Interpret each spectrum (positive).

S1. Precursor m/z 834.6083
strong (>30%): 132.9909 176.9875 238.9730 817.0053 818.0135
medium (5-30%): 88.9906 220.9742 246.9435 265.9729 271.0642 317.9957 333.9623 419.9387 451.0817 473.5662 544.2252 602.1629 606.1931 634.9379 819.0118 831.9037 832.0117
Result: Ion formula probably C41H88NO15+. A better scan would help confirm this. Observed at 6.7 min.

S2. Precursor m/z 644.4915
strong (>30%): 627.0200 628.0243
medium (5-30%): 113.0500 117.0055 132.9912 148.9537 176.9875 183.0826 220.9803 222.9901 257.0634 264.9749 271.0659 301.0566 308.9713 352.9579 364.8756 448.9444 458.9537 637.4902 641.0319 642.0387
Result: Ion formula C32H70NO11+; adduct and structure open. A better scan would help confirm this. Observed at 6.6 min.

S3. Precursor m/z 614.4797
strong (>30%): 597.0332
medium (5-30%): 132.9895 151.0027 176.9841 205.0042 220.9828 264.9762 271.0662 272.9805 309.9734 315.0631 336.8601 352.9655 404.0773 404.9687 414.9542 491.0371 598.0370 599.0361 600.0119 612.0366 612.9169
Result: Ion formula probably C31H68NO10+. A better scan would help confirm this. Observed at 6.6 min.

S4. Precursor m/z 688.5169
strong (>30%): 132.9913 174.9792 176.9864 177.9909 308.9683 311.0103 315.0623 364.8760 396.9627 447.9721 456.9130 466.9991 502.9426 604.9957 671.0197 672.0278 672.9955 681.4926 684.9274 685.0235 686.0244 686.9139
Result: Ion formula probably C34H74NO12+. A better scan would help confirm this. Observed at 6.6 min.

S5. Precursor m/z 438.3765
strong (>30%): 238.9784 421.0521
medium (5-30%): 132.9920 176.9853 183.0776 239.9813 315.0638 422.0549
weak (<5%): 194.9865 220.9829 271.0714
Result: Ion formula probably C23H52NO6+. A better scan would help confirm this. Much of the strong signal is not assigned to this ion. Observed at 6.7 min.

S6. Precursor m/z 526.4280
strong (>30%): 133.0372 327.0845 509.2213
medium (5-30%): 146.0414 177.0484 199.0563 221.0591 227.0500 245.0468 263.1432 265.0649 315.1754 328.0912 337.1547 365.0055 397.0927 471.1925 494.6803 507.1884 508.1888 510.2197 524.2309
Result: Ion formula probably C27H60NO8+. A better scan would help confirm this. Much of the strong signal is not assigned to this ion. Observed at 6.5 min.

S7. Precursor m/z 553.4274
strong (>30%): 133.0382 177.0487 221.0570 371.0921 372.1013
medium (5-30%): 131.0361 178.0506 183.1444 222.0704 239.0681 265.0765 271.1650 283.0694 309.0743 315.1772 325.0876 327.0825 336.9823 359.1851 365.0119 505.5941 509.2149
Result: Ion formula probably C29H61O9+. A better scan would help confirm this. Much of the strong signal is not assigned to this ion. Observed at 6.8 min.

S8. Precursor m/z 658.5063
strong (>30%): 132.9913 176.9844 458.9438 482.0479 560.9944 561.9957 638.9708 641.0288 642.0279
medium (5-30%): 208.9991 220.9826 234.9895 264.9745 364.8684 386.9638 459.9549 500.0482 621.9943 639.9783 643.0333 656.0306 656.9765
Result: Ion formula probably C33H72NO11+. A better scan would help confirm this. Observed at 6.6 min.

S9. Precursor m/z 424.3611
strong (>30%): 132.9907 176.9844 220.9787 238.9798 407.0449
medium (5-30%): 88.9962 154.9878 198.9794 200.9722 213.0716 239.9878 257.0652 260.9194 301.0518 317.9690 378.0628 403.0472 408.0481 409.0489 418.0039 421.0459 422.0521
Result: Ion formula probably C22H50NO6+. A better scan would help confirm this. Much of the strong signal is not assigned to this ion. Observed at 6.7 min.

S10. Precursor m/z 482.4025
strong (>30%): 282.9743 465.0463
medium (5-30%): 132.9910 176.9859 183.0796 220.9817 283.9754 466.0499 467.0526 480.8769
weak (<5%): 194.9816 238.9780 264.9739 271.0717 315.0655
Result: Ion formula probably C25H56NO7+. A better scan would help confirm this. Much of the strong signal is not assigned to this ion. Observed at 6.7 min.

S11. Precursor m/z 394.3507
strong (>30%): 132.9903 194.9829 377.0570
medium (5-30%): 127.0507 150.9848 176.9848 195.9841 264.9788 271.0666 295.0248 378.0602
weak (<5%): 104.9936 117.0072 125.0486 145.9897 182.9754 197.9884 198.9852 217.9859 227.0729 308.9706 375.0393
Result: Ion formula probably C21H48NO5+. A better scan would help confirm this. Much of the strong signal is not assigned to this ion. Observed at 6.7 min.

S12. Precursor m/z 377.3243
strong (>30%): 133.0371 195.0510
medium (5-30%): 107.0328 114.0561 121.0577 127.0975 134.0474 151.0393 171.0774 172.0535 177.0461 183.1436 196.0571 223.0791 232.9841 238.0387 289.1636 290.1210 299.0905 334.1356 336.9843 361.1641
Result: Ion formula probably C21H45O5+. A better scan would help confirm this. Much of the strong signal is not assigned to this ion. Observed at 6.8 min.

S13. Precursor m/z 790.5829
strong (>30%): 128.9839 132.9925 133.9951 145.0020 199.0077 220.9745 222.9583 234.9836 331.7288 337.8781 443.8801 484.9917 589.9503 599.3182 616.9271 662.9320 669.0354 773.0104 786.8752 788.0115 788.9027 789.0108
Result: Ion formula probably C39H84NO14+. A better scan would help confirm this. Observed at 6.5 min.

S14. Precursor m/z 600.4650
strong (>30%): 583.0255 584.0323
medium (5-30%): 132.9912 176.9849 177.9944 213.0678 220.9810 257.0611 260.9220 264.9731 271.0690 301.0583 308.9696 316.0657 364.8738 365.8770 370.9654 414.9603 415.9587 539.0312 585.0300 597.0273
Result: Ion formula probably C30H66NO10+. A better scan would help confirm this. Observed at 6.6 min.

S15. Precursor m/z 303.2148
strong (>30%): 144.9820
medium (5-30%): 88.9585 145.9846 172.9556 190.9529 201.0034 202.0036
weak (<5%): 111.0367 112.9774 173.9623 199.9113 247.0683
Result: Ion formula C16H31O5+; adduct and structure open. A better scan would help confirm this. Much of the strong signal is not assigned to this ion. Observed at 6.7 min.

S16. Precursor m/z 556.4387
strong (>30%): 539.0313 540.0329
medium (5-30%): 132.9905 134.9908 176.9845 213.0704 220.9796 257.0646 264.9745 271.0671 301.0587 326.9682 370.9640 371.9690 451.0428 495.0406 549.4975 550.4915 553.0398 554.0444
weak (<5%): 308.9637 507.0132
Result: Ion formula probably C28H62NO9+. A better scan would help confirm this. Much of the strong signal is not assigned to this ion. Observed at 6.6 min.

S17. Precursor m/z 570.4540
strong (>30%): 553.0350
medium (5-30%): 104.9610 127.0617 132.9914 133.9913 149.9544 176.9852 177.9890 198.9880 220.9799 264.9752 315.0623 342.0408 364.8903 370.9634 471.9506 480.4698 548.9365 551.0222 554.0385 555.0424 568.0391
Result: Ion formula probably C29H64NO9+. A better scan would help confirm this. Much of the strong signal is not assigned to this ion. Observed at 6.5 min.

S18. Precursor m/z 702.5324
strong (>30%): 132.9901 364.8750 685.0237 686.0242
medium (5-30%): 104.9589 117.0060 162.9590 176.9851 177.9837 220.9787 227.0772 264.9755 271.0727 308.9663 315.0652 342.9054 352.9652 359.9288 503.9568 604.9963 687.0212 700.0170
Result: Ion formula probably C35H76NO12+. A better scan would help confirm this. Observed at 6.6 min.

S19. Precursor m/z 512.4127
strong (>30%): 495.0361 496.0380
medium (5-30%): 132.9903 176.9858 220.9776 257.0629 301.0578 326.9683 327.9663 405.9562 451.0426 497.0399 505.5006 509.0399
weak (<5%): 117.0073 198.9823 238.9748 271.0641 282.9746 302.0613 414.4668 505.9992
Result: Ion formula probably C26H58NO8+. A better scan would help confirm this. Much of the strong signal is not assigned to this ion. Observed at 6.6 min.

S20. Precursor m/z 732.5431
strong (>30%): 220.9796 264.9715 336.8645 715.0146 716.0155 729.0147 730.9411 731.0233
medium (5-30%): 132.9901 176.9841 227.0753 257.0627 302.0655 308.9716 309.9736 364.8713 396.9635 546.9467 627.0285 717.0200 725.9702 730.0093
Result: Ion formula probably C36H78NO13+. A better scan would help confirm this. Observed at 6.6 min.

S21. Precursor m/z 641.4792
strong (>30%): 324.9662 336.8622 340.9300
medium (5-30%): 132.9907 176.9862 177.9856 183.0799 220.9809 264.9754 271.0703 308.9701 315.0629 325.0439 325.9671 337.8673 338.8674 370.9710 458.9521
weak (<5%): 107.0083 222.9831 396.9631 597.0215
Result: Ion formula probably C33H69O11+. A better scan would help confirm this. Much of the strong signal is not assigned to this ion. Observed at 6.7 min.

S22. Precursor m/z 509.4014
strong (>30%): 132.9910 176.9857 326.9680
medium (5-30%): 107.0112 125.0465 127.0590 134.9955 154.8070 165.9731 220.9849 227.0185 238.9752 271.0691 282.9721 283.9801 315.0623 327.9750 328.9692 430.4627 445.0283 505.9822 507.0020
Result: Ion formula probably C27H57O8+. A better scan would help confirm this. Much of the strong signal is not assigned to this ion. Observed at 6.8 min.

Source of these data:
Organism or sample type: Homo sapiens
Instrument: maXis
Preparation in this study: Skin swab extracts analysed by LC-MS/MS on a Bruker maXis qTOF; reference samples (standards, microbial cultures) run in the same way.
Material: skin swab
Dataset: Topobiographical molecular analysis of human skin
